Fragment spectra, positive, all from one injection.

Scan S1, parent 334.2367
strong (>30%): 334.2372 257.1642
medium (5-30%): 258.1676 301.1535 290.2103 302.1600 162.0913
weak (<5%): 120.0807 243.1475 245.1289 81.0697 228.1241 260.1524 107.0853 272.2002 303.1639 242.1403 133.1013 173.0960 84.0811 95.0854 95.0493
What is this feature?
Ion formula probably C20H32NO3+. A better scan would help confirm this. RT 3.9 min.

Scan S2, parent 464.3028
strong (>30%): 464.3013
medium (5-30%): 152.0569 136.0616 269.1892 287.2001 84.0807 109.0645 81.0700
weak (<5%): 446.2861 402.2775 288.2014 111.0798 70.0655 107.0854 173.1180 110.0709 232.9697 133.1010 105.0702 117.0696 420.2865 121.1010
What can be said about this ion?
Ion formula probably C23H46NO6S+. Another ion of the same compound would help confirm this. RT 3.9 min.

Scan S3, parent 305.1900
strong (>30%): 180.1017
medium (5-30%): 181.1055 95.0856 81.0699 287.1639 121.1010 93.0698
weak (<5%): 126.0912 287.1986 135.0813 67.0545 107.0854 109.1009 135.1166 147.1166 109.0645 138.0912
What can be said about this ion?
By mass alone: 121.1010 C9H13+, 95.0856 C7H11+, 93.0698 C7H9+, 81.0699 C6H9+. RT 3.9 min.

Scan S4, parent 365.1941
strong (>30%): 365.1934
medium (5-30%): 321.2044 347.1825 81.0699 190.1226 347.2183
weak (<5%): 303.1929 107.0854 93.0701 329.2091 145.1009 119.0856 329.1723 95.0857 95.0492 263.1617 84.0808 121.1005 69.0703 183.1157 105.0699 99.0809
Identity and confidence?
Neutral losses: 2 H2O to 329.1723, CO2 to 321.2044. By mass alone: 145.1009 C11H13+, 121.1005 C9H13+, 119.0856 C9H11+, 107.0854 C8H11+, 105.0699 C8H9+, 99.0809 C6H11O+, 95.0857 C7H11+, 95.0492 C6H7O+, 93.0701 C7H9+, 84.0808 C5H10N+, 81.0699 C6H9+, 69.0703 C5H9+. Commonly read as 84.0808 (lysine or pipecolate immonium), though other structures fit. RT 4.0 min.

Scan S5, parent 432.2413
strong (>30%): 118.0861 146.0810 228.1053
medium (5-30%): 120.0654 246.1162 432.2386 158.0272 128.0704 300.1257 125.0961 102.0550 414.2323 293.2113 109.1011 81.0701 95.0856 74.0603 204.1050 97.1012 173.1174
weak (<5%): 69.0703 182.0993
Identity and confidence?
Formula candidates: C21H38NO6S+, score 0.86. If right, neutral C21H37NO6S, [M+H]+. Assuming C21H38NO6S+: assigned ions: 300.1257 C14H22NO4S+, 293.2113 C18H29O3+, 246.1162 C11H20NO3S+, 228.1053 C11H18NO2S+, 204.1050 C9H18NO2S+, 182.0993 C10H16NS+, 173.1174 C9H17O3+, 158.0272 C6H8NO2S+, 146.0810 C6H12NO3+, 128.0704 C6H10NO2+, 125.0961 C8H13O+, 120.0654 C4H10NO3+, 118.0861 C5H12NO2+, 109.1011 C8H13+, 102.0550 C4H8NO2+, 97.1012 C7H13+, 95.0856 C7H11+, 81.0701 C6H9+, 74.0603 C3H8NO+, 69.0703 C5H9+. RT 4.0 min.

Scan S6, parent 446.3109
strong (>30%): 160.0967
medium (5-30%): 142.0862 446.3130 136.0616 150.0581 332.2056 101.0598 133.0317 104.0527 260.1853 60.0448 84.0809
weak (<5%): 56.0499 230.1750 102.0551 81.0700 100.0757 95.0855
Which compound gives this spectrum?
A weak lead: CAR 16:1;O3, C23H43NO7, [M+H]+. A better scan would help confirm this. RT 3.8 min.
Peaks: 56.0499 = C3H6N+; 60.0448 = C2H6NO+; 84.0809 = C5H10N+; 101.0598 = C5H9O2+; 102.0551 = C4H8NO2+; 142.0862 = C7H12NO2+; 160.0967 = C7H14NO3+; 230.1750 = C12H24NO3+; 260.1853 = C13H26NO4+ loss of C10H18O3; 332.2056 = C16H30NO6+ loss of C7H14O; 446.3130 = precursor

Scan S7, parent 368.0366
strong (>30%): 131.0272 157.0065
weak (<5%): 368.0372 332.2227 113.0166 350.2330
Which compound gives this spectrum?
[M+H]+ of C14H13N3O5S2, probably 5'-hydroxymethyl-5'-desmethylmeloxicam, CN1C(C(=O)Nc2ncc(CO)s2)=C(O)c2ccccc2S1(=O)=O. Likely class: Benzothiazines. RT 3.9 min.
Structure candidates for C14H13N3O5S2 [M+H]+, most likely first: 70% 5'-hydroxymethyl-5'-desmethylmeloxicam, CN1C(C(=O)Nc2ncc(CO)s2)=C(O)c2ccccc2S1(=O)=O; 4% Cc1cnc(N(O)C(=O)C2=C(O)c3ccccc3S(=O)(=O)N2C)s1; 26% something else
Peaks: 131.0272 = C4H7N2OS+; 157.0065 = C5H5N2O2S+; 368.0372 = precursor

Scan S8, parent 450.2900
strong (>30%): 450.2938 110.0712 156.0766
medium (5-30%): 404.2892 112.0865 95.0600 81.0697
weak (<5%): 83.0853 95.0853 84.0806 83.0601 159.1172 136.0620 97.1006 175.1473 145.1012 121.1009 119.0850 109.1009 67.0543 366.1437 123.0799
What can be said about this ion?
By mass alone: 156.0766 C6H10N3O2+, 112.0865 C5H10N3+, 110.0712 C5H8N3+, 95.0600 C5H7N2+, 81.0697 C6H9+. Commonly read as 110.0712 (histidine immonium), though other structures fit. RT 3.9 min.

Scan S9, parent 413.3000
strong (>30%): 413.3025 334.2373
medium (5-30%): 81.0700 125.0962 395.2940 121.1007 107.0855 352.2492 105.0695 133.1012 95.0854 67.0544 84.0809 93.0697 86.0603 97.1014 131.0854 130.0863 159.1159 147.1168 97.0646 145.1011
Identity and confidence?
Ion formula probably C22H41N2O5+. A better scan would help confirm this. RT 3.9 min.
Peaks: 67.0544 = C5H7+; 81.0700 = C6H9+; 84.0809 = C5H10N+; 86.0603 = C4H8NO+; 93.0697 = C7H9+; 95.0854 = C7H11+; 97.0646 = C6H9O+; 97.1014 = C7H13+; 105.0695 = C8H9+; 107.0855 = C8H11+; 121.1007 = C9H13+; 125.0962 = C8H13O+; 130.0863 = C6H12NO2+; 131.0854 = C10H11+; 133.1012 = C10H13+; 145.1011 = C11H13+; 147.1168 = C11H15+; 159.1159 = C12H15+; 334.2373 = C20H32NO3+ loss of C2H9NO2; 352.2492 = C20H34NO4+ loss of C2H7NO; 413.3025 = precursor

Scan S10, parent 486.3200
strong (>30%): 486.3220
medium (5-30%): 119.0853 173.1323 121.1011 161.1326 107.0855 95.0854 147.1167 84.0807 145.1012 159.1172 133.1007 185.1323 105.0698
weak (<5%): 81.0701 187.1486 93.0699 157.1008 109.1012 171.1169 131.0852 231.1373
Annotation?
Ion formula probably C29H44NO5+. RT 4.0 min.
Peaks: 81.0701 = C6H9+; 84.0807 = C5H10N+; 93.0699 = C7H9+; 95.0854 = C7H11+; 105.0698 = C8H9+; 107.0855 = C8H11+; 109.1012 = C8H13+; 119.0853 = C9H11+; 121.1011 = C9H13+; 131.0852 = C10H11+; 133.1007 = C10H13+; 145.1012 = C11H13+; 147.1167 = C11H15+; 157.1008 = C12H13+; 159.1172 = C12H15+; 161.1326 = C12H17+; 171.1169 = C13H15+; 173.1323 = C13H17+; 185.1323 = C14H17+; 187.1486 = C14H19+; 231.1373 = C15H19O2+; 486.3220 = precursor

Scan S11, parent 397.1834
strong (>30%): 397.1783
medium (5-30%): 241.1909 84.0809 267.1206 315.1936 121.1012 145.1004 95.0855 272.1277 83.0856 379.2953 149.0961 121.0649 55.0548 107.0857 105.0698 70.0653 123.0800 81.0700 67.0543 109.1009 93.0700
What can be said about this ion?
By mass alone: 149.0961 C10H13O+, 123.0800 C8H11O+, 121.1012 C9H13+, 121.0649 C8H9O+, 109.1009 C8H13+, 107.0857 C8H11+, 105.0698 C8H9+, 95.0855 C7H11+, 93.0700 C7H9+, 84.0809 C5H10N+, 83.0856 C6H11+, 81.0700 C6H9+, 70.0653 C4H8N+, 67.0543 C5H7+, 55.0548 C4H7+. Commonly read as 84.0809 (lysine or pipecolate immonium), 70.0653 (proline immonium), though other structures fit. RT 3.8 min.

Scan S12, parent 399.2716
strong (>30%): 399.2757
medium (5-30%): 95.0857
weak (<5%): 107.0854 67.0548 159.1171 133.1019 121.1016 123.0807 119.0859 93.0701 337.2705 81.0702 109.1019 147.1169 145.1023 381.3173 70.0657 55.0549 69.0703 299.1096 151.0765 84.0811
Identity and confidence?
By mass alone: 159.1171 C12H15+, 147.1169 C11H15+, 123.0807 C8H11O+, 121.1016 C9H13+, 119.0859 C9H11+, 107.0854 C8H11+, 95.0857 C7H11+, 93.0701 C7H9+, 84.0811 C5H10N+, 81.0702 C6H9+, 69.0703 C5H9+. Commonly read as 84.0811 (lysine or pipecolate immonium), though other structures fit. RT 4.0 min.

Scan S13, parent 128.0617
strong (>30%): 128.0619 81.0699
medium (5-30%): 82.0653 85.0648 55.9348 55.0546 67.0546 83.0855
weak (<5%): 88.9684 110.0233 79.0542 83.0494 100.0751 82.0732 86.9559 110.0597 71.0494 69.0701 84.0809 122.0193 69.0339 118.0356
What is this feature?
Likely inorganic or metal-containing ion. A better scan would help confirm this. RT 4.0 min.

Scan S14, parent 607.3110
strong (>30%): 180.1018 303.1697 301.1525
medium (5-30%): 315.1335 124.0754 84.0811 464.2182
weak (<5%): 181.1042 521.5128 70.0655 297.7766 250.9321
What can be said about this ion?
C33H43N4O7+; most likely C33H42N4O7 as [M+H]+. No structure assigned. RT 3.9 min.
Peaks: 70.0655 = C4H8N+; 84.0811 = C5H10N+; 124.0754 = C7H10NO+; 180.1018 = C10H14NO2+; 301.1525 = C14H23NO6+•; 303.1697 = C17H23N2O3+; 315.1335 = C17H19N2O4+; 464.2182 = C26H30N3O5+ loss of C7H13NO2

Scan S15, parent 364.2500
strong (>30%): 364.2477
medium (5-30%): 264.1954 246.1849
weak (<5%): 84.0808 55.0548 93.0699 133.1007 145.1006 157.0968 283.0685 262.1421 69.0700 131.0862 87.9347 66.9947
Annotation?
Formula candidates: C18H38NO4S+, score 0.20. By mass alone: 157.0968 C7H13N2O2+, 145.1006 C11H13+, 133.1007 C10H13+, 93.0699 C7H9+, 84.0808 C5H10N+, 69.0700 C5H9+, 55.0548 C4H7+. Commonly read as 84.0808 (lysine or pipecolate immonium), though other structures fit. RT 3.9 min.

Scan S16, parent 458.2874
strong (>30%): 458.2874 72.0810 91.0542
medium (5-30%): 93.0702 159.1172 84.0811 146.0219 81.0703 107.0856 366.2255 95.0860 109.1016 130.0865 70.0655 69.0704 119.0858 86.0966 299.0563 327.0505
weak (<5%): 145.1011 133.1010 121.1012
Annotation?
Ion formula probably C27H40NO5+. RT 3.9 min.
Peaks: 69.0704 = C5H9+; 70.0655 = C4H8N+; 72.0810 = C4H10N+; 81.0703 = C6H9+; 84.0811 = C5H10N+; 86.0966 = C5H12N+; 91.0542 = C7H7+; 93.0702 = C7H9+; 95.0860 = C7H11+; 107.0856 = C8H11+; 109.1016 = C8H13+; 119.0858 = C9H11+; 121.1012 = C9H13+; 130.0865 = C6H12NO2+; 133.1010 = C10H13+; 145.1011 = C11H13+; 159.1172 = C12H15+; 458.2874 = precursor

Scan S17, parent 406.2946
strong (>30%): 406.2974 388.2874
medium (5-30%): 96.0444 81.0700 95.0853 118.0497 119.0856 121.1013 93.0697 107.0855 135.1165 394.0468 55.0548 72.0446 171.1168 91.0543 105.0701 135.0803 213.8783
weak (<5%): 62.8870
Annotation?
By mass alone: 171.1168 C13H15+, 135.1165 C10H15+, 135.0803 C9H11O+, 121.1013 C9H13+, 119.0856 C9H11+, 118.0497 C4H8NO3+, 107.0855 C8H11+, 105.0701 C8H9+, 96.0444 C5H6NO+, 95.0853 C7H11+, 93.0697 C7H9+, 91.0543 C7H7+, 81.0700 C6H9+, 72.0446 C3H6NO+, 55.0548 C4H7+. Commonly read as 91.0543 (benzyl or tropylium), though other structures fit. RT 3.9 min.

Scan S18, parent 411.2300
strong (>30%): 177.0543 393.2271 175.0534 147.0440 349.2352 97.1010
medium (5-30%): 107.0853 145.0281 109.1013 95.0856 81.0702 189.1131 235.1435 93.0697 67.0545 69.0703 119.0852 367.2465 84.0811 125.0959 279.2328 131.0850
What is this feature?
By mass alone: 131.0850 C10H11+, 125.0959 C8H13O+, 119.0852 C9H11+, 109.1013 C8H13+, 107.0853 C8H11+, 97.1010 C7H13+, 95.0856 C7H11+, 93.0697 C7H9+, 84.0811 C5H10N+, 81.0702 C6H9+, 69.0703 C5H9+, 67.0545 C5H7+. Commonly read as 84.0811 (lysine or pipecolate immonium), though other structures fit. RT 3.8 min.

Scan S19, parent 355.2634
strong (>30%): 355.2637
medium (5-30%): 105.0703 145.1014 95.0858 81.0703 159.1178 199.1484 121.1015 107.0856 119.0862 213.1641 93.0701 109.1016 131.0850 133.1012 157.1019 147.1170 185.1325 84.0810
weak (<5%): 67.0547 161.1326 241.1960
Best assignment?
By mass alone: 161.1326 C12H17+, 147.1170 C11H15+, 145.1014 C11H13+, 133.1012 C10H13+, 131.0850 C10H11+, 121.1015 C9H13+, 109.1016 C8H13+, 107.0856 C8H11+, 105.0703 C8H9+, 95.0858 C7H11+, 93.0701 C7H9+, 84.0810 C5H10N+, 81.0703 C6H9+, 67.0547 C5H7+. Commonly read as 84.0810 (lysine or pipecolate immonium), though other structures fit. RT 3.8 min.

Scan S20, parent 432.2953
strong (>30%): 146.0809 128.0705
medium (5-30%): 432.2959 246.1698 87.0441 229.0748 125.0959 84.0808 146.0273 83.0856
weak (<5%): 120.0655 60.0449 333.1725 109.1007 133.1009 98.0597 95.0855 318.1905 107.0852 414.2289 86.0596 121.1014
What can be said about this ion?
Ion formula probably C22H42NO7+. A better scan would help confirm this. RT 3.8 min.
Peaks: 60.0449 = C2H6NO+; 83.0856 = C6H11+; 84.0808 = C5H10N+; 87.0441 = C4H7O2+; 120.0655 = C4H10NO3+; 125.0959 = C8H13O+; 128.0705 = C6H10NO2+; 146.0809 = C6H12NO3+; 246.1698 = C12H24NO4+ loss of C10H18O3; 432.2959 = precursor

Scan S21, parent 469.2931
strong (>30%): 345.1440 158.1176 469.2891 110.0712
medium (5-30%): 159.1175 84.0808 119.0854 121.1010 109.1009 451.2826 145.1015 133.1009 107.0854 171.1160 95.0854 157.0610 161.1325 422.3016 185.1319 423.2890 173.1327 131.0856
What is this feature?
Neutral losses: H2O to 451.2826, CH2O2 to 423.2890. By mass alone: 173.1327 C13H17+, 171.1160 C13H15+, 161.1325 C12H17+, 158.1176 C8H16NO2+, 157.0610 C6H9N2O3+, 145.1015 C11H13+, 133.1009 C10H13+, 131.0856 C10H11+, 121.1010 C9H13+, 119.0854 C9H11+, 110.0712 C5H8N3+, 109.1009 C8H13+, 107.0854 C8H11+, 95.0854 C7H11+, 84.0808 C5H10N+. Commonly read as 110.0712 (histidine immonium), 84.0808 (lysine or pipecolate immonium), though other structures fit. RT 4.0 min.

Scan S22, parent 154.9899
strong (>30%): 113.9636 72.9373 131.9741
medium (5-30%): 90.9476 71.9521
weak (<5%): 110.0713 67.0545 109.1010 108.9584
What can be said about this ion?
Likely inorganic or metal-containing ion. RT 3.9 min.

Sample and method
Organism: Mus musculus
Acquired on: Q Exactive
Sample metadata: sleep: ad libitum; treatment: BBS (control); strain: C57BL/6N; extract: methanol-water (1:1); material: stool; time: surgery; method: C18 reverse phase, positive mode, Q Exactive; latitude and longitude as deposited: 42.06 N, 87.67 W
Study: ONR Primary - Stool
